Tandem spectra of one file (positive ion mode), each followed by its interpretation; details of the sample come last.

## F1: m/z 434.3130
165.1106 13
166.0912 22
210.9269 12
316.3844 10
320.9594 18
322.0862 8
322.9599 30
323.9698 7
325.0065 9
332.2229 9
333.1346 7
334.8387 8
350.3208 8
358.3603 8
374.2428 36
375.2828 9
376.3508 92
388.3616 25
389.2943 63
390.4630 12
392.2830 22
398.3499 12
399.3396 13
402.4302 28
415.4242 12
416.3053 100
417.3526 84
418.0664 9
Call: Precursor loses H2O to 416.3053, CH3NO to 389.2943. Elutes at 10.8 min.

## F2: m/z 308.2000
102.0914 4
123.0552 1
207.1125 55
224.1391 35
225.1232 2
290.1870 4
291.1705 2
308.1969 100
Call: C16H26N3O3+; most likely C16H25N3O3 as [M+H]+. No structure assigned. (p = 0.76). Elutes at 10.9 min.
Annotated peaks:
  102.0914 = C5H12NO+
  207.1125 = C11H15N2O2+
  224.1391 = C11H18N3O2+ (loss of C5H8O)
  290.1870 = C16H24N3O2+ (loss of H2O)
  291.1705 = C16H23N2O3+ (loss of NH3)
  308.1969 = precursor

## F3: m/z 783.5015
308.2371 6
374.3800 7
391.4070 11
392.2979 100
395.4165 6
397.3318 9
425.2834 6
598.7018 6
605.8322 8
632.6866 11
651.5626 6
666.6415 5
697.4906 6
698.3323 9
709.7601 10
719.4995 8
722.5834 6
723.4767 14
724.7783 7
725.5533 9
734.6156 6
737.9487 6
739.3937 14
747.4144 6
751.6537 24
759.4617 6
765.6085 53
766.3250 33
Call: Ion formula probably C42H67N6O8+. This ion alone may not settle the call. Elutes at 11.0 min.

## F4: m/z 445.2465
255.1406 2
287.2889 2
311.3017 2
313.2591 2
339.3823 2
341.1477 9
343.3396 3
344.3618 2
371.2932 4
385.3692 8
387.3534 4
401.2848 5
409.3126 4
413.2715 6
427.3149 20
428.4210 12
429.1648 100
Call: Reads as siloxane background ion. A better scan would help confirm this. (p = 0.93). Elutes at 11.2 min.

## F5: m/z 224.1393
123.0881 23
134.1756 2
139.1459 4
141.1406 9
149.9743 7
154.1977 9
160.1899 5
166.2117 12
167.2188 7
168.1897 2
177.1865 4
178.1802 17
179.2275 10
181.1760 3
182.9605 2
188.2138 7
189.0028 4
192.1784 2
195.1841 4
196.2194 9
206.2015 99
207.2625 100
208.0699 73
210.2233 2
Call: The ion is C11H18N3O2+. A better scan would help confirm this. Some main peaks are unassigned, so the spectrum may be mixed. Elutes at 11.6 min.

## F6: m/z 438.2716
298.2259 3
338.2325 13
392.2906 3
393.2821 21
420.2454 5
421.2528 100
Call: Formula candidates: C24H41NO4P+, score 0.11. Elutes at 12.0 min.

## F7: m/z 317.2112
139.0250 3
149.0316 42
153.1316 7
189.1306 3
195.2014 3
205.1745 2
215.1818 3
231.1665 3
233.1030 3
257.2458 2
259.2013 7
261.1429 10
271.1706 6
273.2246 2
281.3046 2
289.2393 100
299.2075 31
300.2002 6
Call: The ion is C20H29O3+. A better scan would help confirm this. Some main peaks are unassigned, so the spectrum may be mixed. Elutes at 12.5 min.

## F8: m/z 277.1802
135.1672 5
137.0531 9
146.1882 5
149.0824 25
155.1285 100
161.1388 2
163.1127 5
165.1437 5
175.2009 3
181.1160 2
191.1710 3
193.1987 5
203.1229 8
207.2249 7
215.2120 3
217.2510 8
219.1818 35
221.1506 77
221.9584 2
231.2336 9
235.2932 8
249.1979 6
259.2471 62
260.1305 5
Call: The ion is C17H25O3+. A better scan would help confirm this. Some main peaks are unassigned, so the spectrum may be mixed. Elutes at 12.6 min.

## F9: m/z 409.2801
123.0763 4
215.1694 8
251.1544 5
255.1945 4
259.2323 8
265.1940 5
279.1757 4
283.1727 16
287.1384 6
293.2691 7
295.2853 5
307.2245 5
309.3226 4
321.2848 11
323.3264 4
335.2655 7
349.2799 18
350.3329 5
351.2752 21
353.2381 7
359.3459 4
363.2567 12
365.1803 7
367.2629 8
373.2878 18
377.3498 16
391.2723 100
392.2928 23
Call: Ion formula probably C21H37N4O4+. This ion alone may not settle the call. (p = 0.79). Elutes at 12.7 min.
Annotated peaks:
  123.0763 = C3H11N2O3+
  255.1945 = C15H27O3+
  293.2691 = C17H33N4+
  295.2853 = C17H35N4+
  307.2245 = C19H31O3+
  351.2752 = C19H35N4O2+ (loss of C2H2O2)
  391.2723 = C21H35N4O3+ (loss of H2O)

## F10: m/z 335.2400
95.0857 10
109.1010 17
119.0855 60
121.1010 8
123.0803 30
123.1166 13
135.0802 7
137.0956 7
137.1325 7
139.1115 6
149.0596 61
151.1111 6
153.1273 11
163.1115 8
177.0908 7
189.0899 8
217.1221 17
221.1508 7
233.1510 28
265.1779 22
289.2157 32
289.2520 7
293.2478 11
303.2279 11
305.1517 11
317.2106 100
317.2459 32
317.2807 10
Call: Small ions: 137.1325 C10H17+, 95.0857 C7H11+. Elutes at 12.7 min.

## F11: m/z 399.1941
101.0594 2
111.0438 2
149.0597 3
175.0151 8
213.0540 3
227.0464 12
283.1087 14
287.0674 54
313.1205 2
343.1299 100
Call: Precursor loses C4H8 to 343.1299. Formula candidates: C19H31N2O5S+, score 0.11. Elutes at 13.2 min.

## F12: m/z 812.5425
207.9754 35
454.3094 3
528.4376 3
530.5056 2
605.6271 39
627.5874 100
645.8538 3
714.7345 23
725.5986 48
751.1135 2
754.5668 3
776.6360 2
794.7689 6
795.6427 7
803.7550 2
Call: Ion formula probably C44H79NO10P+. Elutes at 13.5 min.

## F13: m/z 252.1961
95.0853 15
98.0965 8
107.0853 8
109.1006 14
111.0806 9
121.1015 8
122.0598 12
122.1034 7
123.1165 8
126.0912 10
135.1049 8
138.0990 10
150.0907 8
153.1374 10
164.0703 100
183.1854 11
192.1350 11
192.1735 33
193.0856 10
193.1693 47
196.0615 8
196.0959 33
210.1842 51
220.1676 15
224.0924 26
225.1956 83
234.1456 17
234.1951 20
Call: Precursor loses C2H2O to 210.1842. Small ions: 121.1015 C9H13+, 98.0965 C6H12N+. Elutes at 13.5 min.

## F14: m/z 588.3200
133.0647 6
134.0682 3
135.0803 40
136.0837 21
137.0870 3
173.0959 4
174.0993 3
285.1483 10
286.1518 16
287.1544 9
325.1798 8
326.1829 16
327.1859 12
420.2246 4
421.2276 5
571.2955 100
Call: Precursor loses NH3 to 571.2955. Formula candidates: C38H42N3O3+, score 0.23. Elutes at 14.3 min.

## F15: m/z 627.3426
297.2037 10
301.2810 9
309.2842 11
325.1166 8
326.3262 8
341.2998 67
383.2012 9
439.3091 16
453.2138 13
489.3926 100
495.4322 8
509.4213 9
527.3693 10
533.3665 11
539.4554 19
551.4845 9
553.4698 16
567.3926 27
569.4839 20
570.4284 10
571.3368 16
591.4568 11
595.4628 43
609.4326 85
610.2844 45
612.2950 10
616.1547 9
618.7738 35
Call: Ion formula probably C38H47N2O6+. This ion alone may not settle the call. Some main peaks are unassigned, so the spectrum may be mixed. Elutes at 14.5 min.

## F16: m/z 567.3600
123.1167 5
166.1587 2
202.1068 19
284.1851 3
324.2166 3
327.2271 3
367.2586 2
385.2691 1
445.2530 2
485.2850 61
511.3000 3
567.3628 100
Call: C30H51N2O8+; most likely C30H50N2O8 as [M+H]+. No structure assigned. (p = 0.74). Elutes at 14.9 min.
Annotated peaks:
  123.1167 = C9H15+
  202.1068 = C9H16NO4+
  284.1851 = C15H26NO4+
  324.2166 = C18H30NO4+
  327.2271 = C17H31N2O4+
  511.3000 = C26H43N2O8+ (loss of C4H8)
  567.3628 = precursor

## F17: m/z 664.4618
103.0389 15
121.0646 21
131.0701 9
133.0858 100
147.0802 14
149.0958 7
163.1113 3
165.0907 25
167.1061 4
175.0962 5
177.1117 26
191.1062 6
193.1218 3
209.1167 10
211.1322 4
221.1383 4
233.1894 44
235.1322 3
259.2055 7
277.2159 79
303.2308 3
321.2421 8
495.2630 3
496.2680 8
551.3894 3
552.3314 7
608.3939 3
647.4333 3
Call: Tentatively Oxtoxynol-10, CC(C)(C)CC(C)(C)c1ccc(OCCOCCOCCOCCOCCOCCOCCOCCOCCOCCO)cc1 or a related isomer (C34H62O11, [M+NH4]+). Class: Benzene and substituted derivatives. (p = 0.51). Elutes at 15.5 min.
Annotated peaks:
  103.0389 = C4H7O3+
  121.0646 = C8H9O+
  131.0701 = C6H11O3+
  133.0858 = C6H13O3+
  147.0802 = C10H11O+
  149.0958 = C10H13O+
  165.0907 = C10H13O2+
  175.0962 = C8H15O4+
  177.1117 = C8H17O4+
  191.1062 = C12H15O2+
  209.1167 = C12H17O3+
  233.1894 = C16H25O+
  259.2055 = C18H27O+
  277.2159 = C18H29O2+
  321.2421 = C20H33O3+
Possible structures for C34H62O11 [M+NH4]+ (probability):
  Oxtoxynol-10, CC(C)(C)CC(C)(C)c1ccc(OCCOCCOCCOCCOCCOCCOCCOCCOCCOCCO)cc1, p=0.29
  CCCCCCCCc1ccc(OCCOCCOCCOCCOCCOCCOCCOCCOCCOCCO)cc1, p=0.09
  CCCCCC(C)(C)c1ccc(OCCOCCOCCOCCOCCOCCOCCOCCOCCOCCO)cc1, p=0.03
  none of these, p=0.59

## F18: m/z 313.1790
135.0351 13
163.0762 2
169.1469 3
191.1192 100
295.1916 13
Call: The ion is C20H25O3+. A better scan would help confirm this. Some main peaks are unassigned, so the spectrum may be mixed. Elutes at 15.6 min.

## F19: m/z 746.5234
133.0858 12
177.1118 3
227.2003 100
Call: Tentatively CCCCCCCCCCCC(=O)OCCOCCOCCOCCOCCOCCOCCOCCOCCOCCOCCOCCO or a related isomer (C36H72O14, [M+NH4]+). (p = 0.51). Elutes at 15.8 min.
Annotated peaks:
  133.0858 = C6H13O3+
  227.2003 = C14H27O2+
Possible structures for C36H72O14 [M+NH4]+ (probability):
  CCCCCCCCCCCC(=O)OCCOCCOCCOCCOCCOCCOCCOCCOCCOCCOCCOCCO, p=0.32
  none of these, p=0.68

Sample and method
Organism or sample type: Homo sapiens
MS platform: LTQ Orbitrap Velos
Preparation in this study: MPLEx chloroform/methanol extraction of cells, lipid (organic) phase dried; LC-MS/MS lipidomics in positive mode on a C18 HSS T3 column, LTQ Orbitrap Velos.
Treatment: icMERS-CoV infection
Material: primary lung fibroblasts
Time: 24 h
Method: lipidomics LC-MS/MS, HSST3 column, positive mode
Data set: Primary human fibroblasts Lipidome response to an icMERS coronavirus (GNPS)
